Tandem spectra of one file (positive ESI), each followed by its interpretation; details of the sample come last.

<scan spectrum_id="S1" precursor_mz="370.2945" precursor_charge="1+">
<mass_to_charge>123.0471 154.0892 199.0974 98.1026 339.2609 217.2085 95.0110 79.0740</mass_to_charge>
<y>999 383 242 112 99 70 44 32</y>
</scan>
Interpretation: Ion formula probably C21H40NO4+. A better scan would help confirm this. Much of the strong signal is not assigned to this ion. Retention 3.9 min.

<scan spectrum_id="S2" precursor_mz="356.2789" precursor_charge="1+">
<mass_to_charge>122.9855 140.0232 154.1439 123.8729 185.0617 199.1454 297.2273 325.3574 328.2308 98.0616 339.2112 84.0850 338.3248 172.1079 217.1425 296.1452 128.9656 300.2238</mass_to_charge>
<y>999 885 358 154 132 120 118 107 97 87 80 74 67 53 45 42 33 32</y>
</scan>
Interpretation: Ion formula probably C20H38NO4+. A better scan would help confirm this. Much of the strong signal is not assigned to this ion. Retention 3.9 min.

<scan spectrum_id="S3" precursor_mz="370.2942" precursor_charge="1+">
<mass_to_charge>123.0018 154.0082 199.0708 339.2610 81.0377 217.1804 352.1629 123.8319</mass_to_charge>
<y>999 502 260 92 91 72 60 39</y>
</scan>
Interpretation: Ion formula probably C21H40NO4+. Much of the strong signal is not assigned to this ion. Retention 4.0 min.

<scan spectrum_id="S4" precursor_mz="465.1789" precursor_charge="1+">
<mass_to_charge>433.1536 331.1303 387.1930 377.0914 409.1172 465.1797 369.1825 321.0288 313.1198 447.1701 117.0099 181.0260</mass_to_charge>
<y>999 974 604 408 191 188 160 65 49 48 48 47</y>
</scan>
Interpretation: Losses from the precursor: CH4O to 433.1536, C4H8 to 409.1172. Candidate ion formulas, none certain: C20H35O8P2+ (score 0.51, explains 100%). If right, neutral C20H34O8P2, [M+H]+. If C20H35O8P2+: fragment formulas: 447.1701 C20H33O7P2+, 433.1536 C19H31O7P2+, 409.1172 C16H27O8P2+, 377.0914 C15H23O7P2+, 369.1825 C19H30O5P+, 321.0288 C11H15O7P2+, 313.1198 C15H22O5P+, 181.0260 C5H10O5P+. Retention 4.0 min.

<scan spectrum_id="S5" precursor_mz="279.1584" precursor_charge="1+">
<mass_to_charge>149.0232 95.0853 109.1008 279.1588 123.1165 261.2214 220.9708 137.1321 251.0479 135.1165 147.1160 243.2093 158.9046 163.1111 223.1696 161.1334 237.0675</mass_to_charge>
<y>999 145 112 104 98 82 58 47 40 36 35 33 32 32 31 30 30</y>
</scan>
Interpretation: C16H23O4+; most likely C16H22O4 as [M+H]+. No structure assigned. Class: Benzene and substituted derivatives. Confidence 0.95. Retention 4.0 min.
Possible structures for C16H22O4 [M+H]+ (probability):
  Dibutyl phthalate, CCCCOC(=O)c1ccccc1C(=O)OCCCC, p=30%
  Diisobutyl phthalate, CC(C)COC(=O)c1ccccc1C(=O)OCC(C)C, p=10%
  MEHP, CCCCC(CC)COC(=O)c1ccccc1C(=O)O, p=4%
  something else, p=56%
Assigned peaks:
  279.1588: C16H23O4+ precursor
  149.0232: C8H5O3+ loss of C8H18O
  137.1321: C10H17+ loss of C6H6O4
  123.1165: C9H15+ loss of C7H8O4
  109.1008: C8H13+ loss of C8H10O4
  95.0853: C7H11+ loss of C9H12O4

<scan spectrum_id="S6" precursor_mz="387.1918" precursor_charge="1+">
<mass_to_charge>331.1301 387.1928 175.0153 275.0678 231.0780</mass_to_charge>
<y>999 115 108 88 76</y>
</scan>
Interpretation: Losses from the precursor: C4H8 to 331.1301. Candidate ion formulas, none certain: C19H32O6P+ (score 0.50, explains 100%). Retention 4.1 min.

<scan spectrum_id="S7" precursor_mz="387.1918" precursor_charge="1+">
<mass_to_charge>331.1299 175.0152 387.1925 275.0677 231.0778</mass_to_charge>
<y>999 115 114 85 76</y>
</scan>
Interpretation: Losses from the precursor: C4H8 to 331.1299. Candidate ion formulas, none certain: C19H32O6P+ (score 0.54, explains 100%). If right, neutral C19H31O6P, [M+H]+. If C19H32O6P+: main product ions: 331.1299 C15H24O6P+, 275.0677 C11H16O6P+, 231.0778 C10H16O4P+, 175.0152 C6H8O4P+. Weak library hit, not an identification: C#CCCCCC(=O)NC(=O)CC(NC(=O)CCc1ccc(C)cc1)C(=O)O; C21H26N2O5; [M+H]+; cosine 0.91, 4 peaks. Retention 4.2 min.

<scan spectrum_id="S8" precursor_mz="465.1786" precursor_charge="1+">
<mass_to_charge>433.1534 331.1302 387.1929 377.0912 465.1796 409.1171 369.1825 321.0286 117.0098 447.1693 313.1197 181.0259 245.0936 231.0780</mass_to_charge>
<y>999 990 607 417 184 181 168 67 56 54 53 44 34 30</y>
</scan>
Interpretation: Losses from the precursor: CH4O to 433.1534, C4H8 to 409.1171. Candidate ion formulas, none certain: C20H35O8P2+ (score 0.57, explains 100%). If right, neutral C20H34O8P2, [M+H]+. If C20H35O8P2+: assigned ions: 447.1693 C20H33O7P2+, 433.1534 C19H31O7P2+, 409.1171 C16H27O8P2+, 377.0912 C15H23O7P2+, 369.1825 C19H30O5P+, 321.0286 C11H15O7P2+, 313.1197 C15H22O5P+, 181.0259 C5H10O5P+. Retention 4.2 min.

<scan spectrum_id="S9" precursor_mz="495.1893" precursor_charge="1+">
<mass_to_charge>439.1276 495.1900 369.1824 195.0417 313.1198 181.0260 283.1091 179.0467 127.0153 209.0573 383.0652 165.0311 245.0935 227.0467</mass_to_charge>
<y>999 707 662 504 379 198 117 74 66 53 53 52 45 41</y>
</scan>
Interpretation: Losses from the precursor: C4H8 to 439.1276. Candidate ion formulas, none certain: C21H37O9P2+ (score 0.61, explains 98%). If right, neutral C21H36O9P2, [M+H]+. If C21H37O9P2+: peaks explained: 439.1276 C17H29O9P2+, 383.0652 C13H21O9P2+, 369.1824 C19H30O5P+, 313.1198 C15H22O5P+, 283.1091 C14H20O4P+, 245.0935 C11H18O4P+, 227.0467 C10H12O4P+, 209.0573 C7H14O5P+, 195.0417 C6H12O5P+, 181.0260 C5H10O5P+, 179.0467 C6H12O4P+, 165.0311 C5H10O4P+, 127.0153 C2H8O4P+. Retention 4.4 min.

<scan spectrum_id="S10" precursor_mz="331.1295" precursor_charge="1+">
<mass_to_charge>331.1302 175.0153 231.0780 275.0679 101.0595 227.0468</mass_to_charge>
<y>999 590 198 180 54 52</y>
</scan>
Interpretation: Ion formula probably C15H24O6P+. Confidence 0.50. Retention 4.4 min.
Possible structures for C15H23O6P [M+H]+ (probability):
  CCCCOP(=O)(OCC1(CO)COC1)Oc1ccccc1 (in silico), p=15%
  something else, p=85%
Assigned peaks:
  331.1302: C15H24O6P+ precursor
  275.0679: C11H16O6P+ loss of C4H8
  231.0780: C10H16O4P+ loss of C5H8O2
  227.0468: C10H12O4P+ loss of C5H12O2
  175.0153: C6H8O4P+ loss of C9H16O2
  101.0595: C5H9O2+

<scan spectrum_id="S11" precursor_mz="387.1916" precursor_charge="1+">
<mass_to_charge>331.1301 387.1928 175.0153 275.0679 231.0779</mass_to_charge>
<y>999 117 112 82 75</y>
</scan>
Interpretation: Losses from the precursor: C4H8 to 331.1301. Candidate ion formulas, none certain: C19H32O6P+ (score 0.55, explains 100%); C24H28NaO3+ (score 0.09, explains 100%). If right, neutral C19H31O6P, [M+H]+. If C19H32O6P+: fragments: 331.1301 C15H24O6P+, 275.0679 C11H16O6P+, 231.0779 C10H16O4P+, 175.0153 C6H8O4P+. Retention 4.4 min.

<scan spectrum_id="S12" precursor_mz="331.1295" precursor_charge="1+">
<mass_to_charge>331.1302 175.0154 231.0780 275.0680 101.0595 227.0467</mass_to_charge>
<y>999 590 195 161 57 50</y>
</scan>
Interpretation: Ion formula probably C15H24O6P+. Confidence 0.50. Retention 4.7 min.
Possible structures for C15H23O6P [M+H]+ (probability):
  CCCCOP(=O)(OCC1(CO)COC1)Oc1ccccc1 (in silico), p=15%
  something else, p=85%
Assigned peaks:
  331.1302: C15H24O6P+ precursor
  275.0680: C11H16O6P+ loss of C4H8
  231.0780: C10H16O4P+ loss of C5H8O2
  227.0467: C10H12O4P+ loss of C5H12O2
  175.0154: C6H8O4P+ loss of C9H16O2
  101.0595: C5H9O2+

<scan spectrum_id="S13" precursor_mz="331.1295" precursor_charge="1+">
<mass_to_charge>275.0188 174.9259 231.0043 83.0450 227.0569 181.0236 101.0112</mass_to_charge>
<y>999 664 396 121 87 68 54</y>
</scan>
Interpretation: Ion formula probably C18H15N6O+. Possibly formed in the source. Much of the strong signal is not assigned to this ion. Retention 4.7 min.

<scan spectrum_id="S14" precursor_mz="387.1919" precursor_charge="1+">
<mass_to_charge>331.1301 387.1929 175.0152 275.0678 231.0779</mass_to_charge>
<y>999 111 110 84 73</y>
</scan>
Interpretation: Losses from the precursor: C4H8 to 331.1301. Candidate ion formulas, none certain: C19H32O6P+ (score 0.44, explains 100%). Retention 4.7 min.

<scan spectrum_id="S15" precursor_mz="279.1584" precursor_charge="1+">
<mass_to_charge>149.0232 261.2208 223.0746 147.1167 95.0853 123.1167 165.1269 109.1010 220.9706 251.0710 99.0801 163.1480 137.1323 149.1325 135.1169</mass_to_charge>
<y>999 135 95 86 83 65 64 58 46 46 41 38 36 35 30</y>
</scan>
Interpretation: C16H23O4+; most likely C16H22O4 as [M+H]+. No structure assigned. Class: Benzene and substituted derivatives. Confidence 0.94. Retention 4.7 min.
Possible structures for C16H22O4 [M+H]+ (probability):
  Dibutyl phthalate, CCCCOC(=O)c1ccccc1C(=O)OCCCC, p=30%
  Diisobutyl phthalate, CC(C)COC(=O)c1ccccc1C(=O)OCC(C)C, p=7%
  MEHP, CCCCC(CC)COC(=O)c1ccccc1C(=O)O, p=5%
  something else, p=58%
Assigned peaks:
  165.1269: C11H17O+ loss of C5H6O3
  149.0232: C8H5O3+ loss of C8H18O
  147.1167: C11H15+ loss of C5H8O4
  123.1167: C9H15+ loss of C7H8O4
  109.1010: C8H13+ loss of C8H10O4
  99.0801: C6H11O+ loss of C10H12O3
  95.0853: C7H11+ loss of C9H12O4

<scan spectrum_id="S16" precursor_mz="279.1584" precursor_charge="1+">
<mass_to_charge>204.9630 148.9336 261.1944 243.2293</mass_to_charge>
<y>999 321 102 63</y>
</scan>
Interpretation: Ion formula probably C16H23O4+. A better scan would help confirm this. Much of the strong signal is not assigned to this ion. Retention 4.7 min.

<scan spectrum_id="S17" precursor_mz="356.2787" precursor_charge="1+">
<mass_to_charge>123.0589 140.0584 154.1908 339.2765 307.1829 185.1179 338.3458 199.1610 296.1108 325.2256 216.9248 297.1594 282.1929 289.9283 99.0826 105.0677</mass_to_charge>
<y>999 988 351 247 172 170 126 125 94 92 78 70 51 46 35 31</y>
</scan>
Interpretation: Ion formula probably C20H38NO4+. A better scan would help confirm this. Much of the strong signal is not assigned to this ion. Retention 4.8 min.

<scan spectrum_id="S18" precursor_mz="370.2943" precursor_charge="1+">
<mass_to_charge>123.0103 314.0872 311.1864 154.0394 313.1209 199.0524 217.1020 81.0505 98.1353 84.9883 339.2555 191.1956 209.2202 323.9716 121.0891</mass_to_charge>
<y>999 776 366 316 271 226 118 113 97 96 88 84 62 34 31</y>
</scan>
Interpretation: Ion formula probably C21H40NO4+. A better scan would help confirm this. Much of the strong signal is not assigned to this ion. Retention 4.8 min.

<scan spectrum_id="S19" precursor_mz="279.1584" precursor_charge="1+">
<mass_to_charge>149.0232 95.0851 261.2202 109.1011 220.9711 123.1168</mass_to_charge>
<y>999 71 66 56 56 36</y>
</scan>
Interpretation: Tentatively Dibutyl phthalate, CCCCOC(=O)c1ccccc1C(=O)OCCCC or a related isomer (C16H22O4, [M+H]+). Class: Benzene and substituted derivatives. Confidence 0.50. Retention 4.9 min.
Possible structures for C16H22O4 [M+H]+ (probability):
  Dibutyl phthalate, CCCCOC(=O)c1ccccc1C(=O)OCCCC, p=50%
  Diisobutyl phthalate, CC(C)COC(=O)c1ccccc1C(=O)OCC(C)C, p=7%
  MEHP, CCCCC(CC)COC(=O)c1ccccc1C(=O)O, p=5%
  something else, p=38%
Assigned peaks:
  149.0232: C8H5O3+ loss of C8H18O
  109.1011: C8H13+ loss of C8H10O4
  95.0851: C7H11+ loss of C9H12O4

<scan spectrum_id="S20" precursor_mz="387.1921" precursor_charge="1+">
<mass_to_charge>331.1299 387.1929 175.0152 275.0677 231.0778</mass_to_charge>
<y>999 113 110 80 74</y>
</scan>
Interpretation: Losses from the precursor: C4H8 to 331.1299. Candidate ion formulas, none certain: C19H32O6P+ (score 0.20, explains 100%). Retention 4.9 min.

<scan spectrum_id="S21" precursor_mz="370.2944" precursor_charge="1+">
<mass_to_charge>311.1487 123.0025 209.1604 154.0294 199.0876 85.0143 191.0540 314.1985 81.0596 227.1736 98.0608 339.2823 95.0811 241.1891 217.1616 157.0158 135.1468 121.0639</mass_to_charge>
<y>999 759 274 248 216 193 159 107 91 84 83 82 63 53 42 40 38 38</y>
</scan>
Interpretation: Ion formula C21H40NO4+; adduct and structure open. A better scan would help confirm this. Much of the strong signal is not assigned to this ion. Retention 5.0 min.

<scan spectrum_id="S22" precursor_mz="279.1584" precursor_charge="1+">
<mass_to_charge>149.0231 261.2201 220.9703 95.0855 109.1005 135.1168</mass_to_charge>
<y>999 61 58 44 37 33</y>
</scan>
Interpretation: Tentatively Dibutyl phthalate, CCCCOC(=O)c1ccccc1C(=O)OCCCC or a related isomer (C16H22O4, [M+H]+). Class: Benzene and substituted derivatives. Confidence 0.51. Retention 5.1 min.
Possible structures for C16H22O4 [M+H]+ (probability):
  Dibutyl phthalate, CCCCOC(=O)c1ccccc1C(=O)OCCCC, p=51%
  Diisobutyl phthalate, CC(C)COC(=O)c1ccccc1C(=O)OCC(C)C, p=7%
  MEHP, CCCCC(CC)COC(=O)c1ccccc1C(=O)O, p=5%
  something else, p=37%
Assigned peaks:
  149.0231: C8H5O3+ loss of C8H18O
  95.0855: C7H11+ loss of C9H12O4

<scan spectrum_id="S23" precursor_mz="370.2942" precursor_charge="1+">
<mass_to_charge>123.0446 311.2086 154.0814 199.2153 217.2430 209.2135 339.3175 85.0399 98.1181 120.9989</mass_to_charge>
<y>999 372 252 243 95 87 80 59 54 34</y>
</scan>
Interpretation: Ion formula probably C21H40NO4+. Confidence 0.66. Retention 5.1 min.
Assigned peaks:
  123.0446: C7H7O2+

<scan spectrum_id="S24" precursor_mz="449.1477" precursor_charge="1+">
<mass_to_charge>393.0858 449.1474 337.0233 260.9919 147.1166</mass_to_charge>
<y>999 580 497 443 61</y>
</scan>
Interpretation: Losses from the precursor: C4H8 to 393.0858. Low-mass fragments fit 147.1166 C11H15+. Retention 5.1 min.

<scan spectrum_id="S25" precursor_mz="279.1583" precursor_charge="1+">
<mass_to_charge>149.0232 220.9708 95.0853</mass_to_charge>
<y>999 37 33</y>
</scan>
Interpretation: Tentatively Dibutyl phthalate, CCCCOC(=O)c1ccccc1C(=O)OCCCC or a related isomer (C16H22O4, [M+H]+). Class: Benzene and substituted derivatives. Confidence 0.52. Retention 5.2 min.
Possible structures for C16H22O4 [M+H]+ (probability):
  Dibutyl phthalate, CCCCOC(=O)c1ccccc1C(=O)OCCCC, p=52%
  Diisobutyl phthalate, CC(C)COC(=O)c1ccccc1C(=O)OCC(C)C, p=7%
  MEHP, CCCCC(CC)COC(=O)c1ccccc1C(=O)O, p=5%
  something else, p=36%
Assigned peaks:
  149.0232: C8H5O3+ loss of C8H18O

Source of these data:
Source: Homo sapiens
Acquired on: LTQ Velos ETD
Study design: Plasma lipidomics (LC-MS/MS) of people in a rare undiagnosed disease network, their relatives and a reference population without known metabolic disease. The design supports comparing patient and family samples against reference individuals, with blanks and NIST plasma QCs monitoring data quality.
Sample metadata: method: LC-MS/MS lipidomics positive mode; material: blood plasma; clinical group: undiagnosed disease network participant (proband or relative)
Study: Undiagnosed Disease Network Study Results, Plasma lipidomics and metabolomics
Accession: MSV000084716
